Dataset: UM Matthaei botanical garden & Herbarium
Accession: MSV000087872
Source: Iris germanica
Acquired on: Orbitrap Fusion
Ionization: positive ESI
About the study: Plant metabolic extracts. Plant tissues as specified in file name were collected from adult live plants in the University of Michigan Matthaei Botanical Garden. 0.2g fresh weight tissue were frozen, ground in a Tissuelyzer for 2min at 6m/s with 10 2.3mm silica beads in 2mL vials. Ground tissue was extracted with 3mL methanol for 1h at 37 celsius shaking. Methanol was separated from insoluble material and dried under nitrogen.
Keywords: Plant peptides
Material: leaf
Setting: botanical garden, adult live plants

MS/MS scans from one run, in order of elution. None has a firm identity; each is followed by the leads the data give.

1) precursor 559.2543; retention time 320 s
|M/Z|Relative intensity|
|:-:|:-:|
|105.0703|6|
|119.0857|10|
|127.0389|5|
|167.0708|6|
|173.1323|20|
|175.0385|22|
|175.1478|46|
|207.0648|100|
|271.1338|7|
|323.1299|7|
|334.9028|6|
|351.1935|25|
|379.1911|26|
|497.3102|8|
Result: Best ion formula, uncertain: C30H39O10+. This scan alone may not settle the call.
Annotated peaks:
379.1911 = C24H27O4+
271.1338 = C17H19O3+
207.0648 = C11H11O4+
175.1478 = C13H19+
175.0385 = C10H7O3+
173.1323 = C13H17+
167.0708 = C9H11O3+
127.0389 = C6H7O3+
119.0857 = C9H11+
105.0703 = C8H9+

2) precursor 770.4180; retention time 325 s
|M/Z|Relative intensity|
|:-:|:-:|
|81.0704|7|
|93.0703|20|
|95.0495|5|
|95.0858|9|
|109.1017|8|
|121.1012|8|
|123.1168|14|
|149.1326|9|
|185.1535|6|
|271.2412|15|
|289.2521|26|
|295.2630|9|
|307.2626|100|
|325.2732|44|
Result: Low-mass fragments fit 149.1326 C11H17+, 123.1168 C9H15+, 121.1012 C9H13+, 109.1017 C8H13+, 95.0858 C7H11+, 95.0495 C6H7O+, 93.0703 C7H9+, 81.0704 C6H9+.

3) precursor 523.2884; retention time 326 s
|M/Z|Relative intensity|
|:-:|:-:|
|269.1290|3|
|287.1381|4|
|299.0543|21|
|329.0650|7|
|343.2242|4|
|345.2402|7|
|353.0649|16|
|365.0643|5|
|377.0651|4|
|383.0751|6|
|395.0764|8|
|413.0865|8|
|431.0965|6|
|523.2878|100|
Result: Best ion formula, uncertain: C26H44NaO9+. This scan alone may not settle the call.

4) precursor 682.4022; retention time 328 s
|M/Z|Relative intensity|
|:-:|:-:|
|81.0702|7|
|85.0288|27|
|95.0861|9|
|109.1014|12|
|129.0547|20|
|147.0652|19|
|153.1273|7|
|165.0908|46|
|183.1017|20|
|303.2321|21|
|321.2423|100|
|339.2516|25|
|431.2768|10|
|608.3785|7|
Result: Best ion formula, uncertain: C32H60NO14+.
Annotated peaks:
339.2516 = C20H35O4+
321.2423 = C20H33O3+
303.2321 = C20H31O2+
183.1017 = C10H15O3+
165.0908 = C10H13O2+
153.1273 = C10H17O+
147.0652 = C6H11O4+
129.0547 = C6H9O3+
109.1014 = C8H13+
95.0861 = C7H11+
85.0288 = C4H5O2+
81.0702 = C6H9+

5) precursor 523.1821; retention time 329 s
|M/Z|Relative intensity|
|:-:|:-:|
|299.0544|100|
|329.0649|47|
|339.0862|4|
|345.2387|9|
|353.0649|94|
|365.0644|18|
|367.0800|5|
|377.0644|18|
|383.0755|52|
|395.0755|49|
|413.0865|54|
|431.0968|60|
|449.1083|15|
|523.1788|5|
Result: Best ion formula, uncertain: C25H31O12+. This ion alone may not settle the call. Much of the strong signal is not assigned to this ion.

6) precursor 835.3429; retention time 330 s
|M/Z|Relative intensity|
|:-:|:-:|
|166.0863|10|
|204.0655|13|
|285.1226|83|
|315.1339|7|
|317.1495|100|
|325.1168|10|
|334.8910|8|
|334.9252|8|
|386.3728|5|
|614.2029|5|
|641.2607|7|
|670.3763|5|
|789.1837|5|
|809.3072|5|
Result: Best ion formula, uncertain: C42H51N4O14+. This scan alone may not settle the call.
Annotated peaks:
614.2029 = C34H32NO10+
325.1168 = C15H19NO7+•
317.1495 = C17H21N2O4+
315.1339 = C17H19N2O4+
285.1226 = C16H17N2O3+
204.0655 = C11H10NO3+
166.0863 = C9H12NO2+

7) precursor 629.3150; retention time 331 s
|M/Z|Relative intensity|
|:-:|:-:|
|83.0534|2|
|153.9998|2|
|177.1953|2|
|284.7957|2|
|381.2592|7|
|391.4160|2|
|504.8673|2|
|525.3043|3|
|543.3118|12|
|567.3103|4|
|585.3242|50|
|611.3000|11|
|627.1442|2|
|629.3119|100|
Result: Best ion formula, uncertain: C29H50NaO13+. This scan alone may not settle the call.
Annotated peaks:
629.3119 = C29H50NaO13+ (precursor)
585.3242 = C28H50NaO11+ (CO2 lost)
543.3118 = C26H48NaO10+ (C3H2O3 lost)

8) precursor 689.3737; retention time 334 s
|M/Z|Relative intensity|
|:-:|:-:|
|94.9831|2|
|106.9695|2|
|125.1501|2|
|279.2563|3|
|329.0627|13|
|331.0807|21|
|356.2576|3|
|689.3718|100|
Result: Best ion formula, uncertain: C38H55O11+. The selected precursor is its M+2 isotope peak.

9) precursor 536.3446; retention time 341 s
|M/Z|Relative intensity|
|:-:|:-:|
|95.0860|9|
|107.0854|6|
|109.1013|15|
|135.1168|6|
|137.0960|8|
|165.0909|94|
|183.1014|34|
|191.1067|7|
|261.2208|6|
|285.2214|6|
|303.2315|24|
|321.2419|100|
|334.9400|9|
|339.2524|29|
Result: Low-mass fragments fit 135.1168 C10H15+, 109.1013 C8H13+, 107.0854 C8H11+, 95.0860 C7H11+.

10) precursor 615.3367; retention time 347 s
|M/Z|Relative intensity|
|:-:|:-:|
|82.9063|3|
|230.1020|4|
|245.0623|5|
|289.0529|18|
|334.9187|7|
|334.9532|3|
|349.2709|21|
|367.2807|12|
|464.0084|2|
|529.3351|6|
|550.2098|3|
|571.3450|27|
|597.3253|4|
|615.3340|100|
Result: C29H52NaO12+; most likely C29H52O12 as [M+Na]+. No structure assigned.
Annotated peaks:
615.3340 = C29H52NaO12+ (precursor)
597.3253 = C29H50NaO11+ (H2O lost)
571.3450 = C28H52NaO10+ (CO2 lost)
529.3351 = C26H50NaO9+ (C3H2O3 lost)
367.2807 = C20H40NaO4+
349.2709 = C20H38NaO3+
289.0529 = C9H14NaO9+
245.0623 = C8H14NaO7+

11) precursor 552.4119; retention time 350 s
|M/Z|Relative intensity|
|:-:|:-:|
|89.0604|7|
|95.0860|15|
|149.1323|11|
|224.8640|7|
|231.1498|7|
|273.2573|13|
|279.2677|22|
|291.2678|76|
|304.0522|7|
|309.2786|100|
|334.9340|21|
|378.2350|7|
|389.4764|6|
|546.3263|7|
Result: Low-mass fragments fit 149.1323 C11H17+, 95.0860 C7H11+, 89.0604 C4H9O2+.

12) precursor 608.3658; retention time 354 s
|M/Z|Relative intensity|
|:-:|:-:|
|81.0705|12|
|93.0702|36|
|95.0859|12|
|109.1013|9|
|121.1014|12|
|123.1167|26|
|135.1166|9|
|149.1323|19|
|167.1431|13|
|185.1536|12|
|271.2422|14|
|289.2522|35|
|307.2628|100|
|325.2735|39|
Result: Best ion formula, uncertain: C29H54NO12+.
Annotated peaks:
325.2735 = C20H37O3+
307.2628 = C20H35O2+
289.2522 = C20H33O+
271.2422 = C20H31+
185.1536 = C11H21O2+
167.1431 = C11H19O+
149.1323 = C11H17+
135.1166 = C10H15+
123.1167 = C9H15+
121.1014 = C9H13+
109.1013 = C8H13+
95.0859 = C7H11+
93.0702 = C7H9+
81.0705 = C6H9+

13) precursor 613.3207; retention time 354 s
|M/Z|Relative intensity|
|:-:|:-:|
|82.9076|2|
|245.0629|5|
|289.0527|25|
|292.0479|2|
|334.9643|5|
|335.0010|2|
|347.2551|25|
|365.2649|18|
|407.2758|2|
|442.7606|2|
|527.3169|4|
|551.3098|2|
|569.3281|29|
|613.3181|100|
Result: C29H50NaO12+; most likely C29H50O12 as [M+Na]+. No structure assigned.
Annotated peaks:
613.3181 = C29H50NaO12+ (precursor)
569.3281 = C28H50NaO10+ (CO2 lost)
527.3169 = C26H48NaO9+ (C3H2O3 lost)
407.2758 = C22H40NaO5+
365.2649 = C20H38NaO4+
347.2551 = C20H36NaO3+
289.0527 = C9H14NaO9+
245.0629 = C8H14NaO7+

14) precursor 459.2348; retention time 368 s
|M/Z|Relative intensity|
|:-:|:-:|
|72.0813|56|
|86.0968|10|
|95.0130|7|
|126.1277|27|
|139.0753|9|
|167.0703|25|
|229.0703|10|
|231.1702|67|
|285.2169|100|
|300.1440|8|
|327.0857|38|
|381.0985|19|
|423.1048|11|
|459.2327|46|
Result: Formula candidates: C21H35N2O9+ (71% of fragment height). Low-mass fragments fit 126.1277 C8H16N+, 95.0130 C5H3O2+, 86.0968 C5H12N+, 72.0813 C4H10N+.

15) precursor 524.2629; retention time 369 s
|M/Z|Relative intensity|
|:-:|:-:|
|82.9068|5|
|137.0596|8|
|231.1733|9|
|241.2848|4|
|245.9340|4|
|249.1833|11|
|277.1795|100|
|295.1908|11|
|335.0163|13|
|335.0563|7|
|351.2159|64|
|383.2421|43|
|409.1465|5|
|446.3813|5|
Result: Best ion formula, uncertain: C23H43NO10P+. This ion alone may not settle the call.
Annotated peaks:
383.2421 = C21H35O6+
351.2159 = C20H31O5+
295.1908 = C17H27O4+
277.1795 = C17H25O3+
137.0596 = C8H9O2+

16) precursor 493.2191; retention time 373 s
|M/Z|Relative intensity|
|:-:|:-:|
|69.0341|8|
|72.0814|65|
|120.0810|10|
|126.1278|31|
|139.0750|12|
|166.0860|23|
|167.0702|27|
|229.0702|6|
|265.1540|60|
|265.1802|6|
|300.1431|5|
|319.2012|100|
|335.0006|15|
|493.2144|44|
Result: C24H33N2O9+; most likely C24H32N2O9 as [M+H]+. No structure assigned. This scan alone may not settle the call.
Annotated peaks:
493.2144 = C24H33N2O9+ (precursor)
319.2012 = C18H27N2O3+
300.1431 = C14H22NO6+
265.1802 = C16H25O3+
265.1540 = C14H21N2O3+
229.0702 = C10H13O6+
167.0702 = C9H11O3+
166.0860 = C9H12NO2+
139.0750 = C8H11O2+
126.1278 = C8H16N+
120.0810 = C8H10N+
72.0814 = C4H10N+
69.0341 = C4H5O+

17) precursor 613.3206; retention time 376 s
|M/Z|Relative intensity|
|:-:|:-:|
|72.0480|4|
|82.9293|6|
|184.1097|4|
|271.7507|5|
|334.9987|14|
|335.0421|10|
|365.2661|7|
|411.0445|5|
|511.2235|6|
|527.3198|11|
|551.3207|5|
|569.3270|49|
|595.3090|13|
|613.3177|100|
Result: Best ion formula, uncertain: C29H50NaO12+. This scan alone may not settle the call.

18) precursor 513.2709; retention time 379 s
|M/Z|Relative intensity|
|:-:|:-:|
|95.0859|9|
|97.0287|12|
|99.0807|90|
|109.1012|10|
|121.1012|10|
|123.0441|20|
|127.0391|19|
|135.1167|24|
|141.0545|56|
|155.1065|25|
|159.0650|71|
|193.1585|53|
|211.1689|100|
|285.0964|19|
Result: Best ion formula, uncertain: C26H41O10+. This scan alone may not settle the call.
Annotated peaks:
285.0964 = C13H17O7+
211.1689 = C13H23O2+
193.1585 = C13H21O+
159.0650 = C7H11O4+
155.1065 = C9H15O2+
141.0545 = C7H9O3+
135.1167 = C10H15+
127.0391 = C6H7O3+
123.0441 = C7H7O2+
121.1012 = C9H13+
109.1012 = C8H13+
99.0807 = C6H11O+
97.0287 = C5H5O2+
95.0859 = C7H11+

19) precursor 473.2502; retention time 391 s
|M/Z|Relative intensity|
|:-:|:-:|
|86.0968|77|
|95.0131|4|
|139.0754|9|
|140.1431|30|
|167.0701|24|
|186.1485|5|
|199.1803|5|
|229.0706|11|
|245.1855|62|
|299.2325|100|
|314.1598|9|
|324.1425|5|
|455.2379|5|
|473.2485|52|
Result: Formula candidates: C22H37N2O9+ (95% of fragment height). Low-mass fragments fit 140.1431 C9H18N+, 86.0968 C5H12N+. Often a marker: 86.0968 (leucine or isoleucine immonium); isomers are possible.

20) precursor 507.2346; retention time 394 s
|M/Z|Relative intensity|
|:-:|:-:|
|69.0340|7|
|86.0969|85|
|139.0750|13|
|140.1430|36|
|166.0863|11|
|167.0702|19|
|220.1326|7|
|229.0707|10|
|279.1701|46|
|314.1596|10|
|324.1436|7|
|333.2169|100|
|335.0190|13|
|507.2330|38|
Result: Formula candidates: C25H35N2O9+ (87% of fragment height). Low-mass fragments fit 140.1430 C9H18N+, 86.0969 C5H12N+, 69.0340 C4H5O+. Often a marker: 86.0969 (leucine or isoleucine immonium); isomers are possible.

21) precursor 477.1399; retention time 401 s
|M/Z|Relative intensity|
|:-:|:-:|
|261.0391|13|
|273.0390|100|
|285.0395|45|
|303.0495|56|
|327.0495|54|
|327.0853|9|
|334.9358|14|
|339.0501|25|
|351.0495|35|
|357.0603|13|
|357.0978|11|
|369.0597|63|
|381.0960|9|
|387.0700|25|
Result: C23H25O11+; most likely C23H24O11 as [M+H]+. No structure assigned. Class: Benzopyrans.
Annotated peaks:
387.0700 = C19H15O9+ (C4H10O2 lost)
381.0960 = C21H17O7+ (C2H8O4 lost)
357.0978 = C19H17O7+
357.0603 = C18H13O8+
327.0853 = C18H15O6+
327.0495 = C17H11O7+
303.0495 = C15H11O7+
285.0395 = C15H9O6+
273.0390 = C14H9O6+
261.0391 = C13H9O6+

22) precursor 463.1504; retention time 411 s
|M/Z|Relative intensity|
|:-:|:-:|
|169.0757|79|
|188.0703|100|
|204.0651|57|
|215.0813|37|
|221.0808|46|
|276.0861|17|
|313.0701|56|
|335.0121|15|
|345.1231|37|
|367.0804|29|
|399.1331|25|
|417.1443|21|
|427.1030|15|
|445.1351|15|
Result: C25H23N2O7+; most likely C25H22N2O7 as [M+H]+. No structure assigned.
Annotated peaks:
417.1443 = C24H21N2O5+ (CH2O2 lost)
399.1331 = C24H19N2O4+ (CH2O2 + H2O lost)
367.0804 = C20H15O7+ (C5H8N2 lost)
345.1231 = C21H17N2O3+
313.0701 = C17H13O6+
276.0861 = C14H14NO5+
221.0808 = C12H13O4+
215.0813 = C12H11N2O2+
204.0651 = C11H10NO3+
188.0703 = C11H10NO2+
169.0757 = C11H9N2+

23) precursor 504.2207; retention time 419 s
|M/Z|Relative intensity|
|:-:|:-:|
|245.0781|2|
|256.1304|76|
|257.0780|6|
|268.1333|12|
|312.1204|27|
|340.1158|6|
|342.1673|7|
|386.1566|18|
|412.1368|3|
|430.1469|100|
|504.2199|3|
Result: Formula candidates: C24H35NNaO9+ (97% of fragment height).

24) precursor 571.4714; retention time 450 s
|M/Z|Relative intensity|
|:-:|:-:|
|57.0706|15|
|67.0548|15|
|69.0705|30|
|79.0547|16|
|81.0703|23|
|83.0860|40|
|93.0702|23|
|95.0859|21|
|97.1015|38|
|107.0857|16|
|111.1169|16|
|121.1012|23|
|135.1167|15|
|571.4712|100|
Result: Best ion formula, uncertain: C37H63O4+.
Annotated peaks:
571.4712 = C37H63O4+ (precursor)
135.1167 = C10H15+
121.1012 = C9H13+
111.1169 = C8H15+
107.0857 = C8H11+
97.1015 = C7H13+
95.0859 = C7H11+
93.0702 = C7H9+
83.0860 = C6H11+
81.0703 = C6H9+
79.0547 = C6H7+
69.0705 = C5H9+
67.0548 = C5H7+
57.0706 = C4H9+

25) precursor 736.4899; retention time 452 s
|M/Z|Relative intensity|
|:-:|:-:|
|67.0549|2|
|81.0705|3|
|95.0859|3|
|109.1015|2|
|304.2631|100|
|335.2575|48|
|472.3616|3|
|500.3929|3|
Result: Likely LNAPE 36:6|LNAPE 18:3/N-18:3, CCC=CCC=CCC=CCCCCCCCC(=O)NCCOP(=O)(O)OCC(O)COC(=O)CCCCCCCC=CCC=CCC=CCC or a close isomer (C41H70NO8P, [M+H]+). Class: Glycerophospholipids.
Possible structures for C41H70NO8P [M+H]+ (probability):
79% LNAPE 36:6|LNAPE 18:3/N-18:3, CCC=CCC=CCC=CCCCCCCCC(=O)NCCOP(=O)(O)OCC(O)COC(=O)CCCCCCCC=CCC=CCC=CCC
21% none of these
Annotated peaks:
335.2575 = C21H35O3+
304.2631 = C20H34NO+

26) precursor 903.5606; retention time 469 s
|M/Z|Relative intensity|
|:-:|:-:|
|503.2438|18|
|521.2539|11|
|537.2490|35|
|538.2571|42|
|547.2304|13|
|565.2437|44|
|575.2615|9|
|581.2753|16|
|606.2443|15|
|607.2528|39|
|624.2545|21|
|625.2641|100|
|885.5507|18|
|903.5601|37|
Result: [M+H]+ of C55H74N4O7; a weak lead is C=Cc1c(C)c2cc3nc(c4c5nc(cc6[nH]c(cc1[nH]2)c(C)c6CC)C(C)=C5C(=O)OC4(O)C(=O)OC)C(CCC(=O)OCC=C(C)CCCC(C)CCCC(C)CCCC(C)C)C3C or something close to it. Class: Tetrapyrroles and derivatives.
Possible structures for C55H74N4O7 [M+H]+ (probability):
62% C=Cc1c(C)c2cc3nc(c4c5nc(cc6[nH]c(cc1[nH]2)c(C)c6CC)C(C)=C5C(=O)OC4(O)C(=O)OC)C(CCC(=O)OCC=C(C)CCCC(C)CCCC(C)CCCC(C)C)C3C
38% none of these
Annotated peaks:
903.5601 = C55H75N4O7+ (precursor)
885.5507 = C55H73N4O6+ (H2O lost)
625.2641 = C35H37N4O7+
607.2528 = C35H35N4O6+
581.2753 = C34H37N4O5+
565.2437 = C33H33N4O5+
547.2304 = C30H33N3O7+•
537.2490 = C32H33N4O4+

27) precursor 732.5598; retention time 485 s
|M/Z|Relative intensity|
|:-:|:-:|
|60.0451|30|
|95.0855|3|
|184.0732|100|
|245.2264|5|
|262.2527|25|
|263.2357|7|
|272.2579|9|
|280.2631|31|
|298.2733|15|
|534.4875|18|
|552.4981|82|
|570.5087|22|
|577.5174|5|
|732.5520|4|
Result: Losses from the precursor: C6H10O5 to 570.5087, C6H12O6 to 552.4981. Low-mass fragments fit 60.0451 C2H6NO+.

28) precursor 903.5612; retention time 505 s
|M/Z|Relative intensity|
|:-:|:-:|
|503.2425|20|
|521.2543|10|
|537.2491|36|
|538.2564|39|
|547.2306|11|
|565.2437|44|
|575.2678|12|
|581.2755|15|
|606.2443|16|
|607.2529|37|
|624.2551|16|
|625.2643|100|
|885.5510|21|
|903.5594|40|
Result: [M+H]+ of C55H74N4O7; a weak lead is C=Cc1c(C)c2cc3nc(c4c5nc(cc6[nH]c(cc1[nH]2)c(C)c6CC)C(C)=C5C(=O)OC4(O)C(=O)OC)C(CCC(=O)OCC=C(C)CCCC(C)CCCC(C)CCCC(C)C)C3C or something close to it. Class: Tetrapyrroles and derivatives.
Possible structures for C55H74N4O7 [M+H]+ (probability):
62% C=Cc1c(C)c2cc3nc(c4c5nc(cc6[nH]c(cc1[nH]2)c(C)c6CC)C(C)=C5C(=O)OC4(O)C(=O)OC)C(CCC(=O)OCC=C(C)CCCC(C)CCCC(C)CCCC(C)C)C3C
38% none of these
Annotated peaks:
903.5594 = C55H75N4O7+ (precursor)
885.5510 = C55H73N4O6+ (H2O lost)
625.2643 = C35H37N4O7+
607.2529 = C35H35N4O6+
581.2755 = C34H37N4O5+
575.2678 = C35H35N4O4+
565.2437 = C33H33N4O5+
547.2306 = C30H33N3O7+•
538.2564 = C29H36N3O7+
537.2491 = C32H33N4O4+

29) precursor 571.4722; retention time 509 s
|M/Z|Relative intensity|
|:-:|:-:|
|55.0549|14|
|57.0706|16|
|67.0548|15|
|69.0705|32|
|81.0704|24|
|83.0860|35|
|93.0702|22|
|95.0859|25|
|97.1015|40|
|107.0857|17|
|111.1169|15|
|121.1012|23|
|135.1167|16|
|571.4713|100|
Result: Best ion formula, uncertain: C37H63O4+.
Annotated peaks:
571.4713 = C37H63O4+ (precursor)
135.1167 = C10H15+
121.1012 = C9H13+
111.1169 = C8H15+
107.0857 = C8H11+
97.1015 = C7H13+
95.0859 = C7H11+
93.0702 = C7H9+
83.0860 = C6H11+
81.0704 = C6H9+
69.0705 = C5H9+
67.0548 = C5H7+
57.0706 = C4H9+
55.0549 = C4H7+

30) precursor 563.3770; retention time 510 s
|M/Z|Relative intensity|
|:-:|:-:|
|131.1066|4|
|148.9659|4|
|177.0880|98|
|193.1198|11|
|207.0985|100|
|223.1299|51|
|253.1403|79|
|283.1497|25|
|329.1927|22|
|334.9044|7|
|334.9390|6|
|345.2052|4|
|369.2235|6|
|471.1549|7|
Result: Formula candidates: C27H56NaO10+ (74% of fragment height). If right, neutral C27H56O10, [M+Na]+. If C27H56NaO10+: fragment formulas: 329.1927 C15H30NaO6+, 131.1066 C7H15O2+.
